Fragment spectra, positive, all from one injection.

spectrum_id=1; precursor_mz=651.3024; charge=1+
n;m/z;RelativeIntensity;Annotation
1;136.0756;15;C8H10NO+
2;140.0704;19;C7H10NO2+
3;166.0858;40;C9H12NO2+
4;174.0547;14;C10H8NO2+
5;263.1171;15;C17H15N2O+
6;265.1342;27;C17H17N2O+
7;279.1125;72;C17H15N2O2+
8;297.1239;36;C17H17N2O3+
9;309.1231;43;C18H17N2O3+
10;310.1308;15;C18H18N2O3+•
11;337.1183;69;C19H17N2O4+
12;338.1266;18;C19H18N2O4+•
13;339.1337;49;C19H19N2O4+
14;369.1443;18;C20H21N2O5+
15;371.1603;15;C20H23N2O5+
16;478.1960;43;C26H28N3O6+
17;510.2237;41;C27H32N3O7+
18;619.2757;100;C33H39N4O8+
//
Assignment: Likely formula C34H42N4O9 ([M+H]+, ion C34H43N4O9+). Class: Tetrapyrroles and derivatives. Observed at 269 s.
Ranked candidates for C34H42N4O9 [M+H]+: COC(=O)C1C(=O)c2c([nH]c(CC3NC(=O)C(C)=C3CCO)c2C)C1c1[nH]c(CC2NC(=O)C(CCO)=C2C)c(C)c1CCC(=O)O (in silico) 6% | COC(=O)C1C(=O)c2c([nH]c(Cc3[nH]c(C=O)c(C)c3CCO)c2C)C1c1[nH]c(CC2NC(=O)C(CO)C2C)c(C)c1CCC(=O)O (in silico) 4% | other 90%

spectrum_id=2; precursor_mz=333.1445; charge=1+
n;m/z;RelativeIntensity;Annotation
1;69.0698;5;C5H9+
2;81.0698;6;C6H9+
3;121.1012;7;C9H13+
4;139.1115;5;C9H15O+
5;199.1229;6;C13H15N2+
6;203.1278;11;
7;210.0914;10;C14H12NO+
8;212.0936;6;
9;227.0824;11;
10;227.1180;25;C14H15N2O+
11;239.0806;6;C14H11N2O2+
12;240.0894;13;C14H12N2O2+•
13;255.1125;100;C15H15N2O2+
14;259.1900;11;
15;260.1928;6;
16;283.1071;16;C16H15N2O3+
17;301.1183;66;C16H17N2O4+
18;333.1437;5;precursor
//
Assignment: Likely formula C17H20N2O5 ([M+H]+, ion C17H21N2O5+). This scan alone may not settle the call. Observed at 281 s.

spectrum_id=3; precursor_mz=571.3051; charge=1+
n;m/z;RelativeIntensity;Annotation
1;60.0810;13;C3H10N+
2;67.0543;8;C5H7+
3;79.0542;9;C6H7+
4;81.0696;6;C6H9+
5;84.0442;14;C4H6NO+
6;85.0284;48;C4H5O2+
7;88.0392;5;C3H6NO2+
8;93.0699;9;C7H9+
9;95.0854;6;C7H11+
10;105.0696;11;C8H9+
11;117.0698;5;C9H9+
12;119.0855;5;C9H11+
13;122.0270;10;C3H8NO2S+
14;130.0499;25;C5H8NO3+
15;144.1019;5;C7H14NO2+
16;145.1013;7;C11H13+
17;162.0218;5;C5H8NO3S+
18;571.3041;100;precursor
//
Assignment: Ion formula probably C28H47N2O8S+. This ion alone may not settle the call. Observed at 289 s.

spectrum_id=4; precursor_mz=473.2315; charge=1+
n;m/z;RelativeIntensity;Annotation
1;58.0653;5;C3H8N+
2;60.0809;13;C3H10N+
3;67.0544;5;C5H7+
4;76.0215;5;C2H6NS+
5;79.0542;19;C6H7+
6;84.0807;7;C5H10N+
7;85.0284;100;C4H5O2+
8;93.0699;11;C7H9+
9;107.0855;9;C8H11+
10;121.1012;6;C9H13+
11;122.0269;8;C3H8NO2S+
12;130.0866;5;C6H12NO2+
13;144.1026;6;C7H14NO2+
14;149.0959;5;C10H13O+
15;164.0377;5;C5H10NO3S+
16;251.1275;15;C14H19O4+
17;473.2309;77;precursor
//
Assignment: Ion formula probably C22H37N2O7S+. Observed at 274 s.
Ranked candidates for C22H36N2O7S [M+H]+: CCC=CCC=CC(CC(=O)OC(CC(=O)[O-])C[N+](C)(C)C)SCC(NC(C)=O)C(=O)O (in silico) 13% | other 87%

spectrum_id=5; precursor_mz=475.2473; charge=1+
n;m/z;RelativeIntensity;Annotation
1;60.0810;12;C3H10N+
2;69.0698;5;C5H9+
3;76.0215;4;C2H6NS+
4;81.0699;11;C6H9+
5;84.0808;7;C5H10N+
6;85.0284;100;C4H5O2+
7;91.0658;5;
8;122.0269;12;C3H8NO2S+
9;123.1165;7;C9H15+
10;130.0862;7;C6H12NO2+
11;144.1021;9;C7H14NO2+
12;151.1115;8;C10H15O+
13;164.0373;5;C5H10NO3S+
14;169.1222;6;C10H17O2+
15;253.1438;18;C14H21O4+
16;475.2471;84;precursor
//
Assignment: Ion formula probably C22H39N2O7S+. Observed at 289 s.

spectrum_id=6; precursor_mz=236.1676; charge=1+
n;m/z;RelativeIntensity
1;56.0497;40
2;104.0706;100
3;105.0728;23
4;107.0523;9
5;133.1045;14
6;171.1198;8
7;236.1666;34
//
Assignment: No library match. Formula candidates: C11H26NO2S+ (score 0.88, explains 100%). The first would be C11H25NO2S as [M+H]+. Under C11H26NO2S+: main product ions: 171.1198 C10H19S+, 133.1045 C7H17S+, 107.0523 C4H11OS+, 104.0706 C4H10NO2+, 56.0497 C3H6N+. Observed at 277 s.

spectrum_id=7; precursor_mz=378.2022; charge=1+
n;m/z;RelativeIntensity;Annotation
1;55.0451;5;
2;210.0905;8;
3;227.1180;14;C14H15N2O+
4;240.0875;7;
5;241.0966;17;
6;255.1126;99;
7;283.1074;18;C16H15N2O3+
8;301.1180;100;C16H17N2O4+
9;313.8813;5;
//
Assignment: Ion formula probably C19H28N3O5+. Observed at 289 s.

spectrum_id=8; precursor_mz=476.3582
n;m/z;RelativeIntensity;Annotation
1;55.0545;5;C4H7+
2;60.0809;17;C3H10N+
3;67.0543;10;C5H7+
4;69.0699;7;C5H9+
5;81.0701;12;C6H9+
6;85.0284;100;C4H5O2+
7;86.0317;6;
8;95.0855;5;C7H11+
9;109.1011;7;C8H13+
10;130.0502;5;C5H8NO3+
11;144.1019;6;C7H14NO2+
12;476.3576;68;precursor
//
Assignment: A weak lead: CAR 18:0;O3, C25H49NO7, [M+H]+. Observed at 289 s.

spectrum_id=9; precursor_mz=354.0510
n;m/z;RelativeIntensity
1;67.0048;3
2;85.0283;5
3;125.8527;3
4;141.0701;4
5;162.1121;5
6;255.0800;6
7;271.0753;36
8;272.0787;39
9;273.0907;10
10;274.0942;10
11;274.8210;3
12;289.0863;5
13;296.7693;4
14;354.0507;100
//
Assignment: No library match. No formula scored well. Neutral losses: SO3 to 274.0942. Low-mass fragments fit 141.0701 C11H9+, 85.0283 C4H5O2+. Observed at 274 s.

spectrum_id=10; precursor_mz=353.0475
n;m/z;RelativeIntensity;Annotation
1;179.0329;5;C9H7O4+
2;255.0800;5;C19H11O+
3;271.0748;38;C19H11O2+
4;273.0906;10;C19H13O2+
5;349.0356;3;
6;353.0476;100;precursor
//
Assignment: Ion formula probably C19H13O5S+. Observed at 278 s.
Ranked candidates for C19H12O5S [M+H]+: 2-(3-oxoxanthen-9-yl)benzenesulfonic acid, O=c1ccc2c(-c3ccccc3S(=O)(=O)O)c3ccccc3oc-2c1 13% | O=S1(=O)OC2(c3ccccc3Oc3cc(O)ccc32)c2ccccc21 (in silico) 11% | other 76%

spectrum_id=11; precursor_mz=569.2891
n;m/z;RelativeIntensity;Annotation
1;60.0810;15;C3H10N+
2;79.0543;9;C6H7+
3;84.0445;8;C4H6NO+
4;85.0283;54;C4H5O2+
5;93.0700;8;C7H9+
6;105.0697;13;C8H9+
7;117.0703;7;C9H9+
8;118.0319;9;C4H8NOS+
9;119.0850;6;C9H11+
10;122.0272;10;C3H8NO2S+
11;130.0499;15;C5H8NO3+
12;143.0853;7;C11H11+
13;145.1011;10;C11H13+
14;169.1007;6;C13H13+
15;187.1122;9;C13H15O+
16;232.9776;8;
17;251.1302;6;
18;569.2882;100;precursor
//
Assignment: Ion formula probably C26H46N2NaO8S+. This ion alone may not settle the call. Observed at 289 s.

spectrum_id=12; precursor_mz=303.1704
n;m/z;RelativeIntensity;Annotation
1;120.0805;10;C8H10N+
2;121.0885;7;
3;124.0757;31;C7H10NO+
4;138.0913;9;C8H12NO+
5;180.1018;100;C10H14NO2+
6;257.1280;10;C15H17N2O2+
7;285.1227;8;
8;303.1708;5;precursor
//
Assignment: Ion formula probably C17H23N2O3+. Observed at 288 s.

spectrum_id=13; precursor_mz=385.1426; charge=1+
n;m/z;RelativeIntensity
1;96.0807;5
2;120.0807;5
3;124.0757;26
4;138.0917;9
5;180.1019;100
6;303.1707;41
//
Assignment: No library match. Formula candidates: C17H25N2O6S+ (score 0.69, explains 81%). The first would be C17H24N2O6S as [M+H]+. Under C17H25N2O6S+: fragment formulas: 303.1707 C17H23N2O3+, 180.1019 C10H14NO2+, 138.0917 C8H12NO+, 124.0757 C7H10NO+, 120.0807 C8H10N+, 96.0807 C6H10N+. Observed at 268 s.

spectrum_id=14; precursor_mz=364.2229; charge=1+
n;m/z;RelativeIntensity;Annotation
1;106.0651;6;C7H8N+
2;124.0759;7;C7H10NO+
3;134.0601;11;C8H8NO+
4;136.0760;5;C8H10NO+
5;148.0757;100;C9H10NO+
6;164.1050;4;
7;166.0862;82;C9H12NO2+
8;176.0715;7;
9;194.0811;42;C10H12NO3+
10;197.8942;5;
11;273.1598;14;C16H21N2O2+
12;291.1685;9;
13;301.1539;39;C17H21N2O3+
14;319.1655;43;C17H23N2O4+
//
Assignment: Likely formula C19H29N3O4 ([M+H]+, ion C19H30N3O4+). This scan alone may not settle the call. Observed at 287 s.
Ranked candidates for C19H29N3O4 [M+H]+: COC(=O)C(CC(C)C)NC(=O)C(Cc1ccccc1)NC(=O)C(C)N (in silico) 13% | other 87%

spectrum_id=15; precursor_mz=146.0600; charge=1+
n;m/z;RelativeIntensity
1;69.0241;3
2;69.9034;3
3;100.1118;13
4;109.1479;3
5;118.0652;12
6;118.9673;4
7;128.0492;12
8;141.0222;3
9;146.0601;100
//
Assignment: Composition C9H8NO+; not identified further. Observed at 275 s.

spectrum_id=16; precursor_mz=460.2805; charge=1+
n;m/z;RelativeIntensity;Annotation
1;56.0497;6;C3H6N+
2;72.0807;68;C4H10N+
3;104.0531;7;
4;107.0491;40;C7H7O+
5;133.0320;8;
6;137.0596;55;C8H9O2+
7;149.0598;10;C9H9O2+
8;150.0580;9;
9;179.0701;10;C10H11O3+
10;220.1330;42;C13H18NO2+
11;237.1595;32;C13H21N2O2+
12;250.1437;53;C14H20NO3+
13;267.1703;33;C14H23N2O3+
14;415.2216;100;C23H31N2O5+
//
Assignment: Ion formula probably C25H38N3O5+. This ion alone may not settle the call. Observed at 269 s.

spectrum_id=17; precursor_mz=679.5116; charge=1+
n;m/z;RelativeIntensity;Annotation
1;56.9893;4;
2;69.0698;10;C5H9+
3;73.0607;6;
4;96.0806;27;C6H10N+
5;113.1072;14;C6H13N2+
6;114.0913;100;C6H12NO+
7;169.0974;7;C8H13N2O2+
8;209.1653;32;C12H21N2O+
9;226.1928;10;
10;322.2498;9;
11;339.2768;6;
12;433.5075;8;
13;548.4254;8;
14;578.9611;6;
15;661.5006;17;C36H65N6O5+
16;679.5123;69;precursor
//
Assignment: [M+H]+ of C36H66N6O6, probably O=C1CCCCCNC(=O)CCCCCNC(=O)CCCCCNC(=O)CCCCCNC(=O)CCCCCNC(=O)CCCCCN1. Class: Lactams. Observed at 269 s.
Ranked candidates for C36H66N6O6 [M+H]+: O=C1CCCCCNC(=O)CCCCCNC(=O)CCCCCNC(=O)CCCCCNC(=O)CCCCCNC(=O)CCCCCN1 72% | other 28%

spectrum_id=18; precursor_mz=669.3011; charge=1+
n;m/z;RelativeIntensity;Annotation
1;72.0807;5;C4H10N+
2;89.0382;9;C7H5+
3;106.0413;8;
4;117.0334;37;C8H5O+
5;119.0484;5;C8H7O+
6;134.0364;6;
7;137.0596;8;C8H9O2+
8;145.0285;80;C9H5O2+
9;149.0599;21;C9H9O2+
10;167.0702;11;C9H11O3+
11;177.0546;100;C10H9O3+
12;181.0852;5;C10H13O3+
13;201.0538;11;C12H9O3+
14;209.0809;41;C11H13O4+
15;265.1545;7;C14H21N2O3+
16;267.1702;7;C14H23N2O3+
17;441.2009;7;C24H29N2O6+
//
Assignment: Ion formula probably C35H45N2O11+. Observed at 278 s.

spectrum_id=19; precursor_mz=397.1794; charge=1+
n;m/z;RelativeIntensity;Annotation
1;59.0493;6;C3H7O+
2;72.0807;6;C4H10N+
3;114.0910;4;C6H12NO+
4;147.0684;5;
5;148.0755;14;C9H10NO+
6;176.1069;11;C11H14NO+
7;188.1067;9;C12H14NO+
8;192.1382;12;C12H18NO+
9;216.1381;12;C14H18NO+
10;234.1488;100;C14H20NO2+
11;235.1533;6;
12;303.3778;4;
13;316.1011;5;C17H18NO3S+
14;379.2981;6;
//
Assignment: Ion formula probably C19H29N2O5S+. Observed at 284 s.

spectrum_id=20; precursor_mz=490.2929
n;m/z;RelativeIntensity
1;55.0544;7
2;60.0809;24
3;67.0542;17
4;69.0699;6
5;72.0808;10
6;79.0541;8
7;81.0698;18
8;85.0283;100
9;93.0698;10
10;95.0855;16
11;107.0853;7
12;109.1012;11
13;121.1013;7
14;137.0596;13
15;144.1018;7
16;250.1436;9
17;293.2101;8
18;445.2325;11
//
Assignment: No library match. Formula candidates: C24H45NO7P+ (score 0.80, explains 95%). The first would be C24H44NO7P as [M+H]+. Under C24H45NO7P+: fragments: 293.2101 C18H29O3+, 250.1436 C14H20NO3+, 144.1018 C7H14NO2+, 137.0596 C8H9O2+, 121.1013 C9H13+, 109.1012 C8H13+, 107.0853 C8H11+, 95.0855 C7H11+, 93.0698 C7H9+, 85.0283 C4H5O2+, 81.0698 C6H9+, 79.0541 C6H7+, 72.0808 C4H10N+, 69.0699 C5H9+, 67.0542 C5H7+, 60.0809 C3H10N+, 55.0544 C4H7+. Observed at 284 s.

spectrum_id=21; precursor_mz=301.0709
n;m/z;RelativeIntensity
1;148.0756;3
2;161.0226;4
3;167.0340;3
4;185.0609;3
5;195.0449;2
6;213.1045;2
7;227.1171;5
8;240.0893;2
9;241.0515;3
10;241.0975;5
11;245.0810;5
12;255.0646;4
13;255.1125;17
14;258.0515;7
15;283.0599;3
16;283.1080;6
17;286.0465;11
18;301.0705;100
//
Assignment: Composition C16H13O6+; not identified further. Observed at 270 s.

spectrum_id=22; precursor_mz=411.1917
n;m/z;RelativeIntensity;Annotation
1;60.0809;8;C3H10N+
2;85.0283;65;C4H5O2+
3;86.0317;7;
4;117.0332;17;C8H5O+
5;119.0490;14;C8H7O+ (piece *C=Cc1ccc(O)cc1)
6;123.0436;23;C7H7O2+ (piece *c1ccc(O)c(OC)c1)
7;145.0284;60;C9H5O2+
8;147.0438;45;C9H7O2+ coumaroyl acylium
9;149.0597;11;C9H9O2+
10;163.0757;7;C10H11O2+
11;177.0548;100;C10H9O3+ feruloyl acylium
12;235.1433;24;C13H19N2O2+ (piece *NCCCCNC(=O)C=Cc1ccc(O)cc1)
13;240.0207;5;
14;249.1469;7;
15;261.1224;6;C14H17N2O3+
16;265.1537;21;C14H21N2O3+
17;352.1863;5;
18;411.1941;8;precursor
//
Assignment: [M+H]+ of C23H26N2O5, probably COc1cc(C=CC(=O)NCCCCNC(=O)C=Cc2ccc(O)cc2)ccc1O. Class: Cinnamic acids and derivatives. Observed at 283 s.
Ranked candidates for C23H26N2O5 [M+H]+: COc1cc(C=CC(=O)NCCCCNC(=O)C=Cc2ccc(O)cc2)ccc1O 70% | Coumaroyl feruloylputrescine, COc1cc(C=CC(=O)N(CCCCN)C(=O)C=Cc2ccc(O)cc2)ccc1O 4% | other 26%

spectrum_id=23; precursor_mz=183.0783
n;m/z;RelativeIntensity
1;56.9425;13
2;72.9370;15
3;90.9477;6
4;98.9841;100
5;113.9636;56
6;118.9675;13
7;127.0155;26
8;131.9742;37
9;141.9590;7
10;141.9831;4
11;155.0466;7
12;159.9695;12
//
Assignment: Composition C6H16O4P+; not identified further. This scan alone may not settle the call. Much of the strong signal is not assigned to this ion. Observed at 288 s.

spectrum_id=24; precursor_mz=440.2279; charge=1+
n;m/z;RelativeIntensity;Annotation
1;103.0542;4;C8H7+
2;105.0699;4;C8H9+
3;107.0492;4;C7H7O+
4;123.0443;5;C7H7O2+
5;131.0492;6;C9H7O+
6;133.0648;4;C9H9O+
7;161.0598;6;C10H9O2+
8;163.0755;11;C10H11O2+
9;167.0702;100;C9H11O3+
10;193.0860;13;C11H13O3+
11;355.1537;7;C21H23O5+
12;387.1790;6;C22H27O6+
13;405.1902;10;C22H29O7+
//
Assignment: Tentatively 5,5'-Dimethoxysecoisolariciresinol, COc1cc(CC(CO)C(CO)Cc2cc(OC)c(O)c(OC)c2)cc(OC)c1O (C22H30O8, [M+NH4]+). Class: Dibenzylbutane lignans. Observed at 268 s.
Ranked candidates for C22H30O8 [M+NH4]+: 5,5'-Dimethoxysecoisolariciresinol, COc1cc(CC(CO)C(CO)Cc2cc(OC)c(O)c(OC)c2)cc(OC)c1O 53% | other 47%

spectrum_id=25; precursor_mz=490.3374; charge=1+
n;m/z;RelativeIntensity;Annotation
1;55.0544;5;C4H7+
2;60.0809;17;C3H10N+
3;67.0543;11;C5H7+
4;72.0807;6;C4H10N+
5;79.0542;5;C6H7+
6;81.0698;12;C6H9+
7;85.0283;71;C4H5O2+
8;93.0698;7;C7H9+
9;95.0855;11;C7H11+
10;107.0854;4;C8H11+
11;109.1011;8;C8H13+
12;121.1011;6;C9H13+
13;137.0594;7;C8H9O2+
14;144.1018;4;C7H14NO2+
15;250.1435;5;C14H20NO3+
16;293.2105;7;
17;445.2325;8;
18;490.3372;100;precursor
//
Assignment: A weak lead: CAR 18:1;O4, C25H47NO8, [M+H]+. Observed at 284 s.

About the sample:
Species: Mus musculus
Instrument: Q Exactive
Study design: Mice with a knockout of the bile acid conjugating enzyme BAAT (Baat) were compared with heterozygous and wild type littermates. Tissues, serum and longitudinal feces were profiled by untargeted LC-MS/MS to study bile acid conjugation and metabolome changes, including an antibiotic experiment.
Extract: 70% methanol
Material: feces
Genotype: Baat knockout
Title: BAAT knockout mouse metabolome
